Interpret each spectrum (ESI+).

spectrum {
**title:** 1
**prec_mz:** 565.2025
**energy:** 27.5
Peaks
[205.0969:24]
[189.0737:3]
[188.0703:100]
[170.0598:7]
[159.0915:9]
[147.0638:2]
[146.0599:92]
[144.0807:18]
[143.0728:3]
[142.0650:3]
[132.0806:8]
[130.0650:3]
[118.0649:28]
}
Ranked ion formulas (unconfirmed): C26H33N2O12+ (score 0.52, explains 94%). Under C26H33N2O12+: main product ions: 205.0969 C11H13N2O2+, 188.0703 C11H10NO2+, 170.0598 C11H8NO+, 159.0915 C10H11N2+, 146.0599 C9H8NO+, 144.0807 C10H10N+, 132.0806 C9H10N+, 118.0649 C8H8N+. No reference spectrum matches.

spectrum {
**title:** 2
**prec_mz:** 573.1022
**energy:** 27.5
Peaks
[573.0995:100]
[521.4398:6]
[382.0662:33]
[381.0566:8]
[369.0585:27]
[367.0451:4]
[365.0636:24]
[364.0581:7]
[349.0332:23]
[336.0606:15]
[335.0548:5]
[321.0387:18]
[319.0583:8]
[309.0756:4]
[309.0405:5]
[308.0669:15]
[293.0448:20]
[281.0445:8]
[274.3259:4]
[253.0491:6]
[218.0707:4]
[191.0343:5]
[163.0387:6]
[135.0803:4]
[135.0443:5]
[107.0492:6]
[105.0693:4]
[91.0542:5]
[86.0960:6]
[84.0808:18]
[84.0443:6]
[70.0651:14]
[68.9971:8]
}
Low-mass fragments fit 135.0803 C9H11O+, 107.0492 C7H7O+, 105.0693 C8H9+, 91.0542 C7H7+, 86.0960 C5H12N+, 84.0808 C5H10N+, 84.0443 C4H6NO+, 70.0651 C4H8N+. Possible markers: 86.0960 (leucine or isoleucine immonium), 84.0808 (lysine or pipecolate immonium), 84.0443 (glutamate or glutamine fragment). No formula scored well. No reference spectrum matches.

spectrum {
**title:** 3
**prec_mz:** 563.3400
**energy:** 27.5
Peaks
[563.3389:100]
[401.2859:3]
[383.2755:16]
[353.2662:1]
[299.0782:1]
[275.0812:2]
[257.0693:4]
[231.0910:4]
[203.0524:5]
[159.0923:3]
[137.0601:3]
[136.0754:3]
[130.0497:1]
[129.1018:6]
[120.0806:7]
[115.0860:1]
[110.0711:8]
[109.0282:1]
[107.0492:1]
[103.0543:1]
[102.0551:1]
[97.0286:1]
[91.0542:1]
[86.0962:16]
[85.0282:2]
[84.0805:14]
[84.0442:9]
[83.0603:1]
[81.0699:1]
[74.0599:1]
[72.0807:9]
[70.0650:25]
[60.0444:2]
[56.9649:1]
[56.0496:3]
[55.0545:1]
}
Losses from the precursor: C6H10O5 to 401.2859, C6H12O6 to 383.2755. Ranked ion formulas (unconfirmed): C24H47N6O9+ (score 0.86, explains 93%). The first would be C24H46N6O9 as [M+H]+. Under C24H47N6O9+: main product ions: 401.2859 C18H37N6O4+, 353.2662 C17H33N6O2+, 275.0812 C17H11N2O2+, 231.0910 C16H11N2+, 159.0923 C10H11N2+, 137.0601 C8H9O2+, 136.0754 C8H10NO+, 130.0497 C5H8NO3+, 129.1018 C6H13N2O+, 120.0806 C8H10N+, 115.0860 C5H11N2O+, 110.0711 C5H8N3+, 107.0492 C7H7O+, 103.0543 C8H7+, 102.0551 C4H8NO2+, 97.0286 C5H5O2+, 91.0542 C7H7+, 86.0962 C5H12N+, 85.0282 C4H5O2+, 84.0805 C5H10N+, 84.0442 C4H6NO+, 83.0603 C4H7N2+, 81.0699 C6H9+, 74.0599 C3H8NO+, 72.0807 C4H10N+, 70.0650 C4H8N+, 60.0444 C2H6NO+, 56.0496 C3H6N+, 55.0545 C4H7+. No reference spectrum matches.

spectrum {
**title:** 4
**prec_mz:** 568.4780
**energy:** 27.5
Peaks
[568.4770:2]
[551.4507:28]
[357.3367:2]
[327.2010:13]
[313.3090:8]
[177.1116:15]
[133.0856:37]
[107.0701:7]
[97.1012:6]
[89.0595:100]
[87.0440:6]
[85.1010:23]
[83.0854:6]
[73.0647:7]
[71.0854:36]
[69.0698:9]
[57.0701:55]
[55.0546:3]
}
[M+NH4]+ of C30H62O8; a weak lead is CCCCCCCCCCCCCCCCOCCOCCOCCOCCOCCOCCOCCO or something close to it. Class: Organooxygen compounds.
Chance of each structure for C30H62O8 [M+NH4]+: 0.65 CCCCCCCCCCCCCCCCOCCOCCOCCOCCOCCOCCOCCO; 0.35 none of these
Fragment ions: 57.0701 C4H9+; 69.0698 C5H9+; 71.0854 C5H11+; 73.0647 C4H9O+; 83.0854 C6H11+; 85.1010 C6H13+; 87.0440 C4H7O2+; 97.1012 C7H13+; 107.0701 C4H11O3+; 327.2010 C14H31O8+; 551.4507 C30H63O8+ (loss of NH3); 568.4770 precursor

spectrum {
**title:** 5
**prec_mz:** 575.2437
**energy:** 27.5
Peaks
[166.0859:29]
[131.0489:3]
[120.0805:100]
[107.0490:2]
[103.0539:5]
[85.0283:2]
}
Ranked ion formulas (unconfirmed): C25H39N2O13+ (score 0.58, explains 96%). Under C25H39N2O13+: assigned ions: 166.0859 C9H12NO2+, 120.0805 C8H10N+, 103.0539 C8H7+. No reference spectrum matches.

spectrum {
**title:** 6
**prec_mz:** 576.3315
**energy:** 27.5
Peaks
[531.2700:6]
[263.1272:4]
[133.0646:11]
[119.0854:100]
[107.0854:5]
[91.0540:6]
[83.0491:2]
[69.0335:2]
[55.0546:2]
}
Ranked ion formulas (unconfirmed): C35H46NO6+ (score 0.61, explains 82%). Under C35H46NO6+: fragment formulas: 133.0646 C9H9O+, 119.0854 C9H11+, 107.0854 C8H11+, 91.0540 C7H7+. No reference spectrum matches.

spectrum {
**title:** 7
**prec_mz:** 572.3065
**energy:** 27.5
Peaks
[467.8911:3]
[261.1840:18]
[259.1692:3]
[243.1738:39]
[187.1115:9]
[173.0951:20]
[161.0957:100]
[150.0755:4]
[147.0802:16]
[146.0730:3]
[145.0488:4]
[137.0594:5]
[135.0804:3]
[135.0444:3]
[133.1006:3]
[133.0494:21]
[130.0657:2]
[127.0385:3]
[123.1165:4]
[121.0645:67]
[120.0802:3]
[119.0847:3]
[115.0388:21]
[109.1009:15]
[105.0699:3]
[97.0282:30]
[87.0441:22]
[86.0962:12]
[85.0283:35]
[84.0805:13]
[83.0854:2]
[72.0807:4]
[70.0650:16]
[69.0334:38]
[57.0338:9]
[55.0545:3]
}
Ion formula probably C28H46NO11+.
Fragment ions: 57.0338 C3H5O+; 69.0334 C4H5O+; 85.0283 C4H5O2+; 87.0441 C4H7O2+; 97.0282 C5H5O2+; 109.1009 C8H13+; 115.0388 C5H7O3+; 121.0645 C8H9O+; 133.0494 C5H9O4+; 137.0594 C8H9O2+; 147.0802 C10H11O+; 161.0957 C11H13O+; 173.0951 C12H13O+; 187.1115 C13H15O+; 243.1738 C17H23O+; 261.1840 C17H25O2+

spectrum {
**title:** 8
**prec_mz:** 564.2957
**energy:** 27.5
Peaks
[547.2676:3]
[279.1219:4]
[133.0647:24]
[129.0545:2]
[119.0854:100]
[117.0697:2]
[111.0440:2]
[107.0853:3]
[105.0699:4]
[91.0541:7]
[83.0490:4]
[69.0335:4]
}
Ion formula probably C33H42NO7+.
Fragment ions: 91.0541 C7H7+; 119.0854 C9H11+; 133.0647 C9H9O+

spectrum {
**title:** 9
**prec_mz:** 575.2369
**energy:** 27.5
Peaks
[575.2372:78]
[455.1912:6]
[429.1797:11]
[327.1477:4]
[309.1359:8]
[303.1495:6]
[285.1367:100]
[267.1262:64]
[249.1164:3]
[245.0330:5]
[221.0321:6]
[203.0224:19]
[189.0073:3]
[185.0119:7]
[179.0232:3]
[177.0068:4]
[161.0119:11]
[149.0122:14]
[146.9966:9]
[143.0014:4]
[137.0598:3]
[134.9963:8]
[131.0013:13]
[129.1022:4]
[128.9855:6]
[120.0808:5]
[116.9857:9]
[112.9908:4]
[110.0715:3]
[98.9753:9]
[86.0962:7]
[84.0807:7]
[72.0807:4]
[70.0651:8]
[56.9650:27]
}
Losses from the precursor: C6H10O4 to 429.1797. Low-mass fragments fit 86.0962 C5H12N+, 84.0807 C5H10N+, 70.0651 C4H8N+. No formula scored well. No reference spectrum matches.

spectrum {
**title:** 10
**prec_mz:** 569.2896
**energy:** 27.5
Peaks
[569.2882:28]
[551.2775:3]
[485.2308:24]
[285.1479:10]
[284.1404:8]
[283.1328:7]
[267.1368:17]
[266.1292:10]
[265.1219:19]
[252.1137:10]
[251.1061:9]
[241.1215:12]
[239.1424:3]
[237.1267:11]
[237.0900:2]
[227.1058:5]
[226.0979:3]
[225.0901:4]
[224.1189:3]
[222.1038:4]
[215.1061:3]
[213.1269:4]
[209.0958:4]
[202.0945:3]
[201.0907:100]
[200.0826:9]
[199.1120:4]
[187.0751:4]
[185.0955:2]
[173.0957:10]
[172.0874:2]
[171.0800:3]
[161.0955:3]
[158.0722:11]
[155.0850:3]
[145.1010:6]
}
Ranked ion formulas (unconfirmed): C36H41O6+ (score 0.84, explains 100%). Under C36H41O6+: peaks explained: 485.2308 C31H33O5+, 285.1479 C18H21O3+, 283.1328 C18H19O3+, 267.1368 C18H19O2+, 265.1219 C18H17O2+, 251.1061 C17H15O2+, 241.1215 C16H17O2+, 237.1267 C17H17O+, 227.1058 C15H15O2+, 225.0901 C15H13O2+, 209.0958 C15H13O+, 201.0907 C13H13O2+, 173.0957 C12H13O+, 145.1010 C11H13+. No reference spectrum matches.

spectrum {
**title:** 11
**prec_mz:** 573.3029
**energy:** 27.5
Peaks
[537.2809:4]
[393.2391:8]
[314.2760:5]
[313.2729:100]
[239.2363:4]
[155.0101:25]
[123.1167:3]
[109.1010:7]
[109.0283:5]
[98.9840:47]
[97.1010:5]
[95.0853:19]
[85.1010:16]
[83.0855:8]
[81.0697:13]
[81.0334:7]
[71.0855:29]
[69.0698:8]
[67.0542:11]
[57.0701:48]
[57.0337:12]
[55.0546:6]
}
Probably LPI 16:0, C25H49O12P, as [M+H]+.
Fragment ions: 55.0546 C4H7+; 57.0337 C3H5O+; 57.0701 C4H9+; 67.0542 C5H7+; 69.0698 C5H9+; 71.0855 C5H11+; 81.0334 C5H5O+; 81.0697 C6H9+; 83.0855 C6H11+; 85.1010 C6H13+; 95.0853 C7H11+; 97.1010 C7H13+; 98.9840 H4O4P+; 109.0283 C6H5O2+; 109.1010 C8H13+; 155.0101 C3H8O5P+; 313.2729 C19H37O3+; 393.2391 C19H38O6P+

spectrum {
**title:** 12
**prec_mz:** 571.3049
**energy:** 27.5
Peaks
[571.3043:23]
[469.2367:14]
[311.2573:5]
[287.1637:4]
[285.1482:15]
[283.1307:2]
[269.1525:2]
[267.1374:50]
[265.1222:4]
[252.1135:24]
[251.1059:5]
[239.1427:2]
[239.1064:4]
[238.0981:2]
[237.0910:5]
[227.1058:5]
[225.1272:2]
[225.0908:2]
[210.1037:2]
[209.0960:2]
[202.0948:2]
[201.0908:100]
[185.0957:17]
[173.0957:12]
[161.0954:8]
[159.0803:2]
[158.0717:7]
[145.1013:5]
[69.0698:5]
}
Ion formula probably C36H43O6+.
Fragment ions: 69.0698 C5H9+; 145.1013 C11H13+; 161.0954 C11H13O+; 173.0957 C12H13O+; 185.0957 C13H13O+; 201.0908 C13H13O2+; 227.1058 C15H15O2+; 237.0910 C16H13O2+; 251.1059 C17H15O2+; 252.1135 C17H16O2+•; 267.1374 C18H19O2+; 285.1482 C18H21O3+; 469.2367 C31H33O4+; 571.3043 precursor

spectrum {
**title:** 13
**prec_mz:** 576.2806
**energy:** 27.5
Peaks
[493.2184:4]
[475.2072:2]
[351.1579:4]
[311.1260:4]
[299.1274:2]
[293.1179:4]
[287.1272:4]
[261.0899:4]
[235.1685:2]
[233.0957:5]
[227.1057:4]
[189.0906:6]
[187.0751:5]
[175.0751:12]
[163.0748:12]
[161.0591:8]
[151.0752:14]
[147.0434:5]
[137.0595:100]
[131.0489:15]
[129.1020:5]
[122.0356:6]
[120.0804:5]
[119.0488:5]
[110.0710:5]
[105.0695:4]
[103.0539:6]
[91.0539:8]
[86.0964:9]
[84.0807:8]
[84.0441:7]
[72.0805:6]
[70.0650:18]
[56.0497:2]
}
[M+NH4]+ of C30H38O10; a weak lead is COc1cc(CC(CO)C(CO)Cc2ccc(OC(CO)C(O)c3ccc(O)c(OC)c3)c(OC)c2)ccc1O or something close to it. Class: Dibenzylbutane lignans.
Chance of each structure for C30H38O10 [M+NH4]+: 0.33 COc1cc(CC(CO)C(CO)Cc2ccc(OC(CO)C(O)c3ccc(O)c(OC)c3)c(OC)c2)ccc1O; 0.67 none of these
Fragment ions: 91.0539 C7H7+; 103.0539 C8H7+; 105.0695 C8H9+; 119.0488 C8H7O+; 131.0489 C9H7O+; 137.0595 C8H9O2+; 147.0434 C9H7O2+; 151.0752 C9H11O2+; 161.0591 C10H9O2+; 163.0748 C10H11O2+; 175.0751 C11H11O2+; 187.0751 C12H11O2+; 189.0906 C12H13O2+; 227.1057 C15H15O2+; 233.0957 C17H13O+; 261.0899 C18H13O2+; 287.1272 C17H19O4+; 351.1579 C22H23O4+

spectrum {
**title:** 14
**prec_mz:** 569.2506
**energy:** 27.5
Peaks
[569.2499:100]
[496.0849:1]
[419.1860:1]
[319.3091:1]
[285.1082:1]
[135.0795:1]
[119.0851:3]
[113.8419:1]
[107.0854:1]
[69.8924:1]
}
Low-mass fragments fit 119.0851 C9H11+, 107.0854 C8H11+. No formula scored well. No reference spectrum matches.

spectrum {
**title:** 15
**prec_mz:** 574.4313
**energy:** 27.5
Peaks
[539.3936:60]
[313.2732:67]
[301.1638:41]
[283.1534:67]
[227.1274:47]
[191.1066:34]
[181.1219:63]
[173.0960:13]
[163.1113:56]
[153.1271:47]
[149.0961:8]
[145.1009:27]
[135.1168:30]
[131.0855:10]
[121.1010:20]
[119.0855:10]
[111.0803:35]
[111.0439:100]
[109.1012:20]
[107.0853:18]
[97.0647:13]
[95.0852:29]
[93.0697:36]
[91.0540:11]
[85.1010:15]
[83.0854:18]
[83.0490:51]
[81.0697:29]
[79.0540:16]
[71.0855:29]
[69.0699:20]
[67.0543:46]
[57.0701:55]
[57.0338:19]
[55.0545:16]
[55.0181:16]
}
Ion formula probably C31H60NO8+.
Fragment ions: 55.0181 C3H3O+; 55.0545 C4H7+; 57.0338 C3H5O+; 57.0701 C4H9+; 67.0543 C5H7+; 69.0699 C5H9+; 71.0855 C5H11+; 79.0540 C6H7+; 81.0697 C6H9+; 83.0490 C5H7O+; 83.0854 C6H11+; 85.1010 C6H13+; 91.0540 C7H7+; 93.0697 C7H9+; 95.0852 C7H11+; 97.0647 C6H9O+; 107.0853 C8H11+; 109.1012 C8H13+; 111.0439 C6H7O2+; 111.0803 C7H11O+; 119.0855 C9H11+; 121.1010 C9H13+; 131.0855 C10H11+; 135.1168 C10H15+; 145.1009 C11H13+; 149.0961 C10H13O+; 153.1271 C10H17O+; 163.1113 C11H15O+; 173.0960 C12H13O+; 181.1219 C11H17O2+; 191.1066 C12H15O2+; 227.1274 C12H19O4+; 283.1534 C15H23O5+; 301.1638 C15H25O6+; 313.2732 C19H37O3+; 539.3936 C31H55O7+ (loss of H2O + NH3)

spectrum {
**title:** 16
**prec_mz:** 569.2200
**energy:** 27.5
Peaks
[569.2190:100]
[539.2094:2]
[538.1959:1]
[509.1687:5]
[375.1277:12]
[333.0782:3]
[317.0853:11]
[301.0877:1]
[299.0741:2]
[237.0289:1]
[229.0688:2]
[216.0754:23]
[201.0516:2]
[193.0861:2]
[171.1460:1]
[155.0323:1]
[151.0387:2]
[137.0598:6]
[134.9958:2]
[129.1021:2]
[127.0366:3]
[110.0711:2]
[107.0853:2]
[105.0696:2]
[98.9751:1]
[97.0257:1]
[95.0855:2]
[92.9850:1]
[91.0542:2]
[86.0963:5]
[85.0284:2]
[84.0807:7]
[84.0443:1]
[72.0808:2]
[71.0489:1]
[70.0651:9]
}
Low-mass fragments fit 137.0598 C8H9O2+, 129.1021 C6H13N2O+, 110.0711 C5H8N3+, 107.0853 C8H11+, 105.0696 C8H9+, 95.0855 C7H11+, 91.0542 C7H7+, 86.0963 C5H12N+, 85.0284 C4H5O2+, 84.0807 C5H10N+, 84.0443 C4H6NO+, 72.0808 C4H10N+, 71.0489 C4H7O+, 70.0651 C4H8N+. Possible markers: 86.0963 (leucine or isoleucine immonium), 84.0807 (lysine or pipecolate immonium), 70.0651 (proline immonium). No formula scored well. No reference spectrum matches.

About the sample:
Species named by the depositors: Manihot esculenta
Acquired on: Q Exactive
Study: Reference metabolome of Manihot esculenta, several tissues, redundant spectra removed
